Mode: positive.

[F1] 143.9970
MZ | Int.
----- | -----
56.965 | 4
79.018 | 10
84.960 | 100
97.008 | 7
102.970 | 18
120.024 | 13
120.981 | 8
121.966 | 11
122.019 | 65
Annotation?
Reads as inorganic or metal-containing ion. A better scan would help confirm this. Elutes at 2.0 min.

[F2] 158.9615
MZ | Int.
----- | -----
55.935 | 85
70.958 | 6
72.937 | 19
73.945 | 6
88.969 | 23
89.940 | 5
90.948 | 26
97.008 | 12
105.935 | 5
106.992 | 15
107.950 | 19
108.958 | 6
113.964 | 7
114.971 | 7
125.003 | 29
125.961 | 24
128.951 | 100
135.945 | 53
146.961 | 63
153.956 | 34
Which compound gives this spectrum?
Reads as inorganic or metal-containing ion. Elutes at 5.9 min.

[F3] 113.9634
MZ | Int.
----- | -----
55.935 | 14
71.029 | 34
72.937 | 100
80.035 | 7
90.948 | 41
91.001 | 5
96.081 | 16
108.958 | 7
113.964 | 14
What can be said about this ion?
Probably not a sample metabolite as such: iron adduct ion, FeC2H4NO+. Elutes at 2.8 min.

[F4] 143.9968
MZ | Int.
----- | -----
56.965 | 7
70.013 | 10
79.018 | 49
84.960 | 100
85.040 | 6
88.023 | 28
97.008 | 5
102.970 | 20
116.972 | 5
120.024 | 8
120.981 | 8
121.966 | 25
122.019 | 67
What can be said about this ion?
Fragments with one fitting formula: 79.018 C5H3O+. Elutes at 6.0 min.

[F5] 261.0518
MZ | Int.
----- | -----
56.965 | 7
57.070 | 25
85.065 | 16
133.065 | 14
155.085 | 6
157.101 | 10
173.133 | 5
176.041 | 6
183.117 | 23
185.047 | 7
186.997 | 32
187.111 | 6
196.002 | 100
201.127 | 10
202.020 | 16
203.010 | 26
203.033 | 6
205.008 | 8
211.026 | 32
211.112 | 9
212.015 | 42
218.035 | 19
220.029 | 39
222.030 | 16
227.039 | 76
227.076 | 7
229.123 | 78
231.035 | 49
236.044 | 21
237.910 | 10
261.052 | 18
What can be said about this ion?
Fragments with one fitting formula: 85.065 C5H9O+, 57.070 C4H9+. Elutes at 6.6 min.

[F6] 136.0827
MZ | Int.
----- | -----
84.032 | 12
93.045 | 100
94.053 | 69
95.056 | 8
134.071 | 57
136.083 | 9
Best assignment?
No confident match or formula. Elutes at 0.7 min.

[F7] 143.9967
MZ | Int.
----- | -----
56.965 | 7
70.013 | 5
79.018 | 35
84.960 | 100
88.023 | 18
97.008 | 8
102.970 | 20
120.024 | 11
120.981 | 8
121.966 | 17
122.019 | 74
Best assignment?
Reads as inorganic or metal-containing ion. A better scan would help confirm this. Elutes at 3.7 min.

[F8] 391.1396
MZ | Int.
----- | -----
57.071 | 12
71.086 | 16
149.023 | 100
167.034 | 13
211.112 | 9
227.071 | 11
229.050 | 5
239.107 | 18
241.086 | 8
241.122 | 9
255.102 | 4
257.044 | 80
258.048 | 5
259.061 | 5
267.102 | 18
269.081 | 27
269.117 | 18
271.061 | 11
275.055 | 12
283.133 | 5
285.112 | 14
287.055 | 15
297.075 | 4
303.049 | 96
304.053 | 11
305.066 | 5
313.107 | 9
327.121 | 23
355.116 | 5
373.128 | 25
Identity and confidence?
Best ion formula, uncertain: C20H23O8+. The call may need more than this one scan. Elutes at 2.6 min.
Peaks: 373.128 C20H21O7+ (H2O lost) | 355.116 C20H19O6+ (2 H2O lost) | 313.107 C18H17O5+ (C2H6O3 lost) | 305.066 C15H13O7+ (C5H10O lost) | 303.049 C15H11O7+ (C5H12O lost) | 297.075 C17H13O5+ (C3H10O3 lost) | 287.055 C15H11O6+ | 285.112 C17H17O4+ | 283.133 C18H19O3+ | 275.055 C14H11O6+ | 271.061 C15H11O5+ | 269.117 C17H17O3+ | 269.081 C16H13O4+ | 267.102 C17H15O3+ | 259.061 C14H11O5+ | 257.044 C14H9O5+ | 255.102 C16H15O3+ | 241.122 C16H17O2+ | 241.086 C15H13O3+ | 239.107 C16H15O2+ | 229.050 C13H9O4+ | 227.071 C14H11O3+ | 211.112 C15H15O+ | 167.034 C8H7O4+ | 149.023 C8H5O3+ | 71.086 C5H11+ | 57.071 C4H9+

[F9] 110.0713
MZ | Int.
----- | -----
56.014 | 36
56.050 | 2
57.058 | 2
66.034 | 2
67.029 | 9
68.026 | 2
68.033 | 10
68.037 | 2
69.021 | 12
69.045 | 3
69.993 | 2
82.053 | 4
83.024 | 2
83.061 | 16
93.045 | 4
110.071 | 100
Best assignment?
Ion C5H8N3+, likely [M+H]+ of C5H7N3; structure open. Elutes at 0.7 min.

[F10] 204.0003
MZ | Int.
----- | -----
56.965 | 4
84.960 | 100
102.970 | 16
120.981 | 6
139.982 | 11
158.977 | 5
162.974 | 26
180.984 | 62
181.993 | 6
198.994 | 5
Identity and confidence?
Reads as inorganic or metal-containing ion. Elutes at 3.4 min.

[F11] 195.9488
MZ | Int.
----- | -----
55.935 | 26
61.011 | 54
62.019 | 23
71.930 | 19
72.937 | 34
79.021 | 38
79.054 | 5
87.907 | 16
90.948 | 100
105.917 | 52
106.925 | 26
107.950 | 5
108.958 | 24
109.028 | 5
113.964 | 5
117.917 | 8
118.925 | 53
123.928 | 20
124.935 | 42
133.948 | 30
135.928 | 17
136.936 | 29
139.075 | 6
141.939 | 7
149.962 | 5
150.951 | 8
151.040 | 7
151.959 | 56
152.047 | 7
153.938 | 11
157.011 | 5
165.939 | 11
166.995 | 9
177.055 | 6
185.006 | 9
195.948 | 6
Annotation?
Reads as inorganic or metal-containing ion. Elutes at 1.2 min.

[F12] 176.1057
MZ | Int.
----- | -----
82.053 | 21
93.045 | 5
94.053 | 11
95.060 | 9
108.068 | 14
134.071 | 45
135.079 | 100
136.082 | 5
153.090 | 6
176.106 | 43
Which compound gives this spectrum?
Fragments with one fitting formula: 134.071 C7H8N3+. Elutes at 0.7 min.

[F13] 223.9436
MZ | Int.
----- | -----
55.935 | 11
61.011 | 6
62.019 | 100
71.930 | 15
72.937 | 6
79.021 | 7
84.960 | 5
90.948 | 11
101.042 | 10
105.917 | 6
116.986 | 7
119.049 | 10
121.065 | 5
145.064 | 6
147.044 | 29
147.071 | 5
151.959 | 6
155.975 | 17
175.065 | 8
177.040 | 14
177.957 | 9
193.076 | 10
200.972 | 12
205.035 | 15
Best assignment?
Reads as inorganic or metal-containing ion. A better scan would help confirm this. Elutes at 1.5 min.

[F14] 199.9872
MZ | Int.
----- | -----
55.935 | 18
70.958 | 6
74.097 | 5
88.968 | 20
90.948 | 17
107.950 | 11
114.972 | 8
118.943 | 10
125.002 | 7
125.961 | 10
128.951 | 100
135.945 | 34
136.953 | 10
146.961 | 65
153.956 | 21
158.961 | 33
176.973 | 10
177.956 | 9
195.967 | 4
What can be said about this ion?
Reads as inorganic or metal-containing ion. Elutes at 5.1 min.

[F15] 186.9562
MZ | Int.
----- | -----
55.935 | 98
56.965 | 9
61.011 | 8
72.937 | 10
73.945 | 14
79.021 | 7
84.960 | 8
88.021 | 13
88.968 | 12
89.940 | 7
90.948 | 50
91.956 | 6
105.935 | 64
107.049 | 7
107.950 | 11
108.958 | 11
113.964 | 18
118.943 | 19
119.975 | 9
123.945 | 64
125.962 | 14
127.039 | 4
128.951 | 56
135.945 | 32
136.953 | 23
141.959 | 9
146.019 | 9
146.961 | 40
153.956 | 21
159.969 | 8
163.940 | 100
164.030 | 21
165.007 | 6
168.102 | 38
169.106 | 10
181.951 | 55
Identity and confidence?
Reads as inorganic or metal-containing ion. Elutes at 1.4 min.

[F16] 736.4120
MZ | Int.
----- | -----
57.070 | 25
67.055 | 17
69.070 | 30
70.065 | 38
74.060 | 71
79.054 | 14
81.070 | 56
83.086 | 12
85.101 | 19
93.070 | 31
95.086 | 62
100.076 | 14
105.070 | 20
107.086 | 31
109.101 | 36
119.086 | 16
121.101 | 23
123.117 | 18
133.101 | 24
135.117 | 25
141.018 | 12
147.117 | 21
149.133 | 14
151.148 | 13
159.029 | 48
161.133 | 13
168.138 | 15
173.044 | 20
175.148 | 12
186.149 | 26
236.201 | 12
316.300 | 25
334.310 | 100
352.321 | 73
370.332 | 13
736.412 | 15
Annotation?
Best ion formula, uncertain: C35H62NO15+. Elutes at 5.9 min.
Peaks: 736.412 precursor | 370.332 C22H44NO3+ | 352.321 C22H42NO2+ | 334.310 C22H40NO+ | 316.300 C22H38N+ | 236.201 C15H26NO+ | 186.149 C10H20NO2+ | 175.148 C13H19+ | 173.044 C7H9O5+ | 168.138 C10H18NO+ | 161.133 C12H17+ | 159.029 C6H7O5+ | 151.148 C11H19+ | 149.133 C11H17+ | 147.117 C11H15+ | 141.018 C6H5O4+ | 135.117 C10H15+ | 133.101 C10H13+ | 123.117 C9H15+ | 121.101 C9H13+ | 119.086 C9H11+ | 109.101 C8H13+ | 107.086 C8H11+ | 105.070 C8H9+ | 100.076 C5H10NO+ | 95.086 C7H11+ | 93.070 C7H9+ | 85.101 C6H13+ | 83.086 C6H11+ | 81.070 C6H9+ | 79.054 C6H7+ | 74.060 C3H8NO+ | 70.065 C4H8N+ | 69.070 C5H9+ | 67.055 C5H7+ | 57.070 C4H9+

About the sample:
MS platform: Q-Exactive plus
Preparation in this study: Standard mixtures injected at 5 or 25 uL on Q-Exactive Plus; MS1 resolution 17K or 35K; data-dependent MS2 TOP4 or TOP8.
Dose: concentration level 1
Method: MS1 resolution 17K, TOP8
Run type: standard
Material: NIH standard mixture
Title: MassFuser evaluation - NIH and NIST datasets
